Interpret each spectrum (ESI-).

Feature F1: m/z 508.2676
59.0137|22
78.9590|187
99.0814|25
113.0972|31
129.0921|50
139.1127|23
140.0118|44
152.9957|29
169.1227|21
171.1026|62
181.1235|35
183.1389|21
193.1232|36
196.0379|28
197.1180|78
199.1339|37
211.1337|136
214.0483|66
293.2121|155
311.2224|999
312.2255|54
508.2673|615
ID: The ion is C23H43NO9P-. CE 27.5.

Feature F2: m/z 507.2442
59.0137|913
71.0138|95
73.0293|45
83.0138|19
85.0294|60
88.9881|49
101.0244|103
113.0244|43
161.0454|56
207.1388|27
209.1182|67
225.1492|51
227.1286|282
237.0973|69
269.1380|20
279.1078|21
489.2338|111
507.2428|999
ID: Mass differences fit H2O to 489.2338. Fragments with one fitting formula: 101.0244 C4H5O3-, 85.0294 C4H5O2-, 71.0138 C3H3O2-, 59.0137 C2H3O2-. CE 27.5.

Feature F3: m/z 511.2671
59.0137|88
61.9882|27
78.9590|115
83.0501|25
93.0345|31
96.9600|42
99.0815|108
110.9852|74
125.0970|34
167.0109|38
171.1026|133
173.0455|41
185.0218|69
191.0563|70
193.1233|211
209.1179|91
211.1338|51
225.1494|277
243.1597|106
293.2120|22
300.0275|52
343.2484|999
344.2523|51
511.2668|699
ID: Fragments with one fitting formula: 99.0815 C6H11O-, 59.0137 C2H3O2-. CE 27.5.

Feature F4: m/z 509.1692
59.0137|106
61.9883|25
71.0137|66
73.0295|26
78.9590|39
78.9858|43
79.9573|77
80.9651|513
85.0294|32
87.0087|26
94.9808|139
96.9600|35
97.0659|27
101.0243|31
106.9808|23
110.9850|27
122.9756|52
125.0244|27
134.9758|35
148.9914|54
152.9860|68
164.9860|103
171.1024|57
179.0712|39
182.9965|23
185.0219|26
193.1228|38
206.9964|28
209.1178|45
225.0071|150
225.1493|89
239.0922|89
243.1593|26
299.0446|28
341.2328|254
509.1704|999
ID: C21H33O12S-; most likely C21H34O12S as [M-H]-. No structure assigned. (p = 0.89). CE 27.5.
Peaks: 509.1704 C21H33O12S- precursor | 299.0446 C9H15O9S- | 239.0922 C12H15O5- | 225.1493 C13H21O3- | 225.0071 C6H9O7S- | 182.9965 C4H7O6S- | 179.0712 C10H11O3- | 171.1024 C9H15O3- | 164.9860 C4H5O5S- | 152.9860 C3H5O5S- | 148.9914 C4H5O4S- | 134.9758 C3H3O4S- | 125.0244 C6H5O3- | 122.9756 C2H3O4S- | 106.9808 C2H3O3S- | 101.0243 C4H5O3- | 97.0659 C6H9O- | 96.9600 HO4S- | 94.9808 CH3O3S- | 87.0087 C3H3O3- | 85.0294 C4H5O2- | 80.9651 HO3S- | 78.9858 CH3O2S- | 73.0295 C3H5O2- | 71.0137 C3H3O2- | 59.0137 C2H3O2-
Candidates for C21H34O12S [M-H]-, with the chance of each: CC1CCC2C(C)C(OC3OC(CS(=O)(=O)O)C(O)C(O)C3O)OC3OC4(C)CCC1C32OO4 (in silico), p=0.09 | CC(C)CC(=O)OC1OC=C(COC2OC(CS(=O)(=O)O)C(O)C(O)C2O)C2CCC(CO)C12 (in silico), p=0.03 | not listed, p=0.88

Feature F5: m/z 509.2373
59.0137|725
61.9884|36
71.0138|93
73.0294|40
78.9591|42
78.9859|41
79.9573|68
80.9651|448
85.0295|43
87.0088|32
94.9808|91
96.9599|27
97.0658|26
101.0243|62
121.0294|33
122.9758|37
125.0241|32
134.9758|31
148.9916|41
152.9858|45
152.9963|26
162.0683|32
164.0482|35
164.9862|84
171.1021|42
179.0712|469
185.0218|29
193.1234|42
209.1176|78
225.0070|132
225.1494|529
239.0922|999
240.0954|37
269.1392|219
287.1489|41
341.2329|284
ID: Fragments with one fitting formula: 101.0243 C4H5O3-, 71.0138 C3H3O2-, 59.0137 C2H3O2-. CE 27.5.

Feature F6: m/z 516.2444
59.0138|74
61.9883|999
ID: Tentative composition C24H38NO11-. (p = 0.65). CE 27.5.
Peaks: 59.0138 C2H3O2-

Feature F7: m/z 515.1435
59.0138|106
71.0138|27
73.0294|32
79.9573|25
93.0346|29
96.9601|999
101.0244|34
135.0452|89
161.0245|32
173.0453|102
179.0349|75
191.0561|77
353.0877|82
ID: Fragments with one fitting formula: 59.0138 C2H3O2-. Ranked ion formulas (unconfirmed): C19H31O14S- (93% of fragment height). CE 27.5.

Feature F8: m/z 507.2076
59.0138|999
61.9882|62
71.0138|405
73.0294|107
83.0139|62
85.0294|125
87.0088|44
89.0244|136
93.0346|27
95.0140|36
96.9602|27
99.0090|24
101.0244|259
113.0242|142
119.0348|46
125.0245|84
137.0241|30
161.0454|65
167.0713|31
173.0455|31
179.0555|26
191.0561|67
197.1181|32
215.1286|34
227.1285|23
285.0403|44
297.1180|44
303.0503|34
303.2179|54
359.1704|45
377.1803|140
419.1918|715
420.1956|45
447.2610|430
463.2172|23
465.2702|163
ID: C22H35O13-; most likely C21H34O11 as [M+HCOO]-. No structure assigned. (p = 0.84). CE 27.5.
Peaks: 303.2179 C16H31O5- | 191.0561 C7H11O6- | 161.0454 C6H9O5- | 125.0245 C6H5O3- | 119.0348 C4H7O4- | 113.0242 C5H5O3- | 101.0244 C4H5O3- | 89.0244 C3H5O3- | 87.0088 C3H3O3- | 85.0294 C4H5O2- | 83.0139 C4H3O2- | 73.0294 C3H5O2- | 71.0138 C3H3O2- | 59.0138 C2H3O2-

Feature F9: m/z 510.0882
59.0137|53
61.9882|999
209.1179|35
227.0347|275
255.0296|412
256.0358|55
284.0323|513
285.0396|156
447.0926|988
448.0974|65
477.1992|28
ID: Fragments with one fitting formula: 59.0137 C2H3O2-. CE 27.5.

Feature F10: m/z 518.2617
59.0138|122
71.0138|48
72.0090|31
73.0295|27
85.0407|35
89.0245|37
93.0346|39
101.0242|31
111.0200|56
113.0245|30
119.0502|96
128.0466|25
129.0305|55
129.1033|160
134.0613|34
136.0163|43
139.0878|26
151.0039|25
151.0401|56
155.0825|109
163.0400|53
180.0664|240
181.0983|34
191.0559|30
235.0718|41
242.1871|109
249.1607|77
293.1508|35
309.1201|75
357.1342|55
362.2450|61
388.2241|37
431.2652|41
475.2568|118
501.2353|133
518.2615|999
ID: Mass differences fit NH3 to 501.2353, HNCO to 475.2568. Fragments with one fitting formula: 151.0401 C8H7O3-, 139.0878 C7H11N2O-, 129.1033 C6H13N2O-, 113.0245 C5H5O3-, 111.0200 C4H3N2O2-, 101.0242 C4H5O3-, 93.0346 C6H5O-, 89.0245 C3H5O3-, 85.0407 C3H5N2O-, 73.0295 C3H5O2-, 72.0090 C2H2NO2-, 71.0138 C3H3O2-, 59.0138 C2H3O2-. CE 27.5.

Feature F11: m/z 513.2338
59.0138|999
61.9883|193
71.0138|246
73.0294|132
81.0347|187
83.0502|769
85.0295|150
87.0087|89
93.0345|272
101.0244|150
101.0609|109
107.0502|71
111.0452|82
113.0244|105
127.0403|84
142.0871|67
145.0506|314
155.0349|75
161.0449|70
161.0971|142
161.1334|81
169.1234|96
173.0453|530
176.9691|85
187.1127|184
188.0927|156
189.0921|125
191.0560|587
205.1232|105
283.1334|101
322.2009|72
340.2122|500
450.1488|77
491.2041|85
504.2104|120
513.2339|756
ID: Tentative composition C25H37O11-. (p = 0.81). CE 27.5.
Peaks: 513.2339 C25H37O11- precursor | 205.1232 C13H17O2- | 191.0560 C7H11O6- | 189.0921 C12H13O2- | 187.1127 C13H15O- | 176.9691 C4HO8- | 173.0453 C7H9O5- | 169.1234 C10H17O2- | 161.1334 C12H17- | 161.0971 C11H13O- | 155.0349 C7H7O4- | 145.0506 C6H9O4- | 127.0403 C6H7O3- | 113.0244 C5H5O3- | 111.0452 C6H7O2- | 107.0502 C7H7O- | 101.0609 C5H9O2- | 101.0244 C4H5O3- | 93.0345 C6H5O- | 87.0087 C3H3O3- | 85.0295 C4H5O2- | 83.0502 C5H7O- | 81.0347 C5H5O- | 73.0294 C3H5O2- | 71.0138 C3H3O2- | 59.0138 C2H3O2-

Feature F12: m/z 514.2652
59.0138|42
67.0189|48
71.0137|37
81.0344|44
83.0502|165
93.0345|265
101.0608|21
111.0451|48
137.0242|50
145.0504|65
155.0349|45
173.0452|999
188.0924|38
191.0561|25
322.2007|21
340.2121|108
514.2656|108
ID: Fragments with one fitting formula: 93.0345 C6H5O-, 83.0502 C5H7O-. CE 27.5.

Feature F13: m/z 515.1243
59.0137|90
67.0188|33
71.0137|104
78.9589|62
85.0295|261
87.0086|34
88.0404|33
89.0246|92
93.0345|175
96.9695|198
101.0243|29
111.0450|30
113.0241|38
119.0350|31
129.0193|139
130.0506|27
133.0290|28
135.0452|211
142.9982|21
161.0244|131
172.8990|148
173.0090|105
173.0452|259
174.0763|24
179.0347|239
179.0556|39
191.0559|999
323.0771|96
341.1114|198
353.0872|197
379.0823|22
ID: Fragments with one fitting formula: 93.0345 C6H5O-, 89.0246 C3H5O3-, 85.0295 C4H5O2-, 71.0137 C3H3O2-, 59.0137 C2H3O2-. CE 27.5.

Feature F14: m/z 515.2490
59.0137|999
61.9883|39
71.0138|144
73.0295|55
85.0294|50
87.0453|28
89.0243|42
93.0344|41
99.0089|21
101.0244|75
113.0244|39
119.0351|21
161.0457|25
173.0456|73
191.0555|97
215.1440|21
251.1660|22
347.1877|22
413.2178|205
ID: Tentative composition C25H39O11-. (p = 0.84). CE 27.5.
Peaks: 413.2178 C21H33O8- | 173.0456 C7H9O5- | 101.0244 C4H5O3- | 93.0344 C6H5O- | 89.0243 C3H5O3- | 85.0294 C4H5O2- | 73.0295 C3H5O2- | 71.0138 C3H3O2- | 59.0137 C2H3O2-

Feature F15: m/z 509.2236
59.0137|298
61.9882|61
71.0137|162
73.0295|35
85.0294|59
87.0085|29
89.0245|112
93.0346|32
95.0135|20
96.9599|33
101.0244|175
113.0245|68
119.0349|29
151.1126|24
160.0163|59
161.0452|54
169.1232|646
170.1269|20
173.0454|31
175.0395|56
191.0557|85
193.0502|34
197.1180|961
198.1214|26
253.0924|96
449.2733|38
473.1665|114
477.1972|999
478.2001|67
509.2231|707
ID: C22H37O13-; most likely C22H38O13 as [M-H]-. No structure assigned. (p = 0.95). CE 27.5.
Peaks: 509.2231 C22H37O13- precursor | 197.1180 C11H17O3- | 191.0557 C7H11O6- | 175.0395 C10H7O3- | 169.1232 C10H17O2- | 161.0452 C6H9O5- | 113.0245 C5H5O3- | 101.0244 C4H5O3- | 89.0245 C3H5O3- | 85.0294 C4H5O2- | 71.0137 C3H3O2- | 59.0137 C2H3O2-

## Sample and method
Organism listed for the study: Calystegia hederacea
MS platform: Q Exactive
Study: Reference metabolome of Calystegia hederacea, several tissues, redundant spectra removed
